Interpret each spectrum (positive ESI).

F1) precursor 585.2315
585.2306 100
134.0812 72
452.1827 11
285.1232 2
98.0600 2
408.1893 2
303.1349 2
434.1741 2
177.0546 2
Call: The ion is C29H38NaO11+. Another ion of the same compound would help confirm this. Elutes at 3.2 min.

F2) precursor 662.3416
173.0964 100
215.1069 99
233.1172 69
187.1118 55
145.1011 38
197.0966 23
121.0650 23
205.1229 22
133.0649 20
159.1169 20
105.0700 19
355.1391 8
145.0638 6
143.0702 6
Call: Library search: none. Formula: undetermined. By mass alone: 159.1169 C12H15+, 145.1011 C11H13+, 143.0702 C7H11O3+, 121.0650 C8H9O+, 105.0700 C8H9+. Elutes at 3.7 min.

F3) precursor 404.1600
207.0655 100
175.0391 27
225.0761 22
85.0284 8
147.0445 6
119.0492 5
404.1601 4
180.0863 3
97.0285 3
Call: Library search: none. Formula: undetermined. By mass alone: 85.0284 C4H5O2+. Elutes at 1.8 min.

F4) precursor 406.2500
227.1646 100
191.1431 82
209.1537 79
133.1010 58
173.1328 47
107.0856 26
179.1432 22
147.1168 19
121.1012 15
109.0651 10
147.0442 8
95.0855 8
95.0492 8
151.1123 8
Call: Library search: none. Formula: undetermined. By mass alone: 173.1328 C13H17+, 147.1168 C11H15+, 133.1010 C10H13+, 121.1012 C9H13+, 107.0856 C8H11+. Elutes at 2.4 min.

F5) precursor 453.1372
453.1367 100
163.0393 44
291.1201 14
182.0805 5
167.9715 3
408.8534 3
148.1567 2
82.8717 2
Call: [M+Na]+ of C19H26O11; a weak lead is Regaloside F, COc1cc(C=CC(=O)OCC(O)COC2OC(CO)C(O)C(O)C2O)ccc1O or something close to it. Another ion of the same compound would help confirm this. Estimated probability 0.51. Elutes at 2.2 min.

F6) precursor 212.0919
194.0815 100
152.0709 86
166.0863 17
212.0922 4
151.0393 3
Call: Ion C10H14NO4+, likely [M+H]+ of C10H13NO4; structure open. Estimated probability 0.89. Elutes at 1.4 min.
Structure candidates for C10H13NO4 [M+H]+, most likely first: Farinomalein, CC(C)C1=CC(=O)N(CCC(=O)O)C1=O: 13%; 6-Maleimidocaproic acid, O=C(O)CCCCCN1C(=O)C=CC1=O: 4%; not listed: 83%

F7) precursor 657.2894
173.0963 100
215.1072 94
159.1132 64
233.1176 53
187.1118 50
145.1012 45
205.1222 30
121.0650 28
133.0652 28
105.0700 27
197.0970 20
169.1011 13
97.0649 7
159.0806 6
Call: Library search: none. Formula: undetermined. By mass alone: 169.1011 C13H13+, 159.1132 C7H15N2O2+, 145.1012 C11H13+, 121.0650 C8H9O+, 105.0700 C8H9+. Elutes at 3.0 min.

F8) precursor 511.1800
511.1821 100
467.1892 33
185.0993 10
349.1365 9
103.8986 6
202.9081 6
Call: Ion C22H32NaO12+, likely [M+Na]+ of C22H32O12; structure open. A better scan would help confirm this. Estimated probability 0.89. Elutes at 2.0 min.

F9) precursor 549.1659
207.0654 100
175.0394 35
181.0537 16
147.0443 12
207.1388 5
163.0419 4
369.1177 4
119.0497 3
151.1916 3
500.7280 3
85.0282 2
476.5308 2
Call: Fragment formulas: 207.0654 C11H11O4+, 175.0394 C10H7O3+. Best ion formula, uncertain: C23H33O13S+. Estimated probability 0.83. Elutes at 2.2 min.

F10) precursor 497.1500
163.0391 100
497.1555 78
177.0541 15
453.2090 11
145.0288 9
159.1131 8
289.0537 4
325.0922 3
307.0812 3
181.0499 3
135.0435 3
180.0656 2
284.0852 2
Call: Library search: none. Tentative formulas, best first: C24H25N4O6S+ (84% of fragment height). By mass alone: 159.1131 C7H15N2O2+. Elutes at 2.5 min.

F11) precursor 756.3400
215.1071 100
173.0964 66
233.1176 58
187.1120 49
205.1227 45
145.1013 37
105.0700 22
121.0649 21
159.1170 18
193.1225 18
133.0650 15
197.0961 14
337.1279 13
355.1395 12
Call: Best ion formula, uncertain: C36H54NO16+. Estimated probability 0.57. Elutes at 3.3 min.

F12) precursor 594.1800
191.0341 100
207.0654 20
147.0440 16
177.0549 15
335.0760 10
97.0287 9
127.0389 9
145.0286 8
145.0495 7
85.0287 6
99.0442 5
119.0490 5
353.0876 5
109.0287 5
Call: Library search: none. Tentative formulas, best first: C31H32NO9S+ (98% of fragment height); C22H32N3O16+ (98% of fragment height). The first would be C31H31NO9S as [M+H]+. By mass alone: 127.0389 C6H7O3+, 99.0442 C5H7O2+, 97.0287 C5H5O2+, 85.0287 C4H5O2+. Elutes at 2.4 min.

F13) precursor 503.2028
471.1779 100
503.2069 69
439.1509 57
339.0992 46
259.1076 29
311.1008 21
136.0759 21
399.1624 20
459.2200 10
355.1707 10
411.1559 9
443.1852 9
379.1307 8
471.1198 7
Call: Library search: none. Formula: undetermined. Neutral losses: CH4O to 471.1779. By mass alone: 136.0759 C8H10NO+. Elutes at 3.1 min.

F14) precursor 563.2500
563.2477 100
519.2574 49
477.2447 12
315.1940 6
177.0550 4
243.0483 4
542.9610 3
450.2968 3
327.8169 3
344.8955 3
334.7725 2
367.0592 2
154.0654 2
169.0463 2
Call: Ion C27H40NaO11+, likely [M+Na]+ of C27H40O11; structure open. Estimated probability 0.89. Elutes at 3.5 min.

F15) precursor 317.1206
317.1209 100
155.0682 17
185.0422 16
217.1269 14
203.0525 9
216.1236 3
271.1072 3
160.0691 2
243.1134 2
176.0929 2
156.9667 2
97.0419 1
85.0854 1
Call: Ion C12H22NaO8+, likely [M+Na]+ of C12H22O8; structure open. Estimated probability 0.83. Elutes at 1.5 min.

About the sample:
Organism or sample type: Cucumis melo (melon)
MS platform: Q Exactive
Sample metadata: material: leaves; treatment: Bacillus subtilis 3610 alone; time: 5 days
Study: bacterized leaves
Accession: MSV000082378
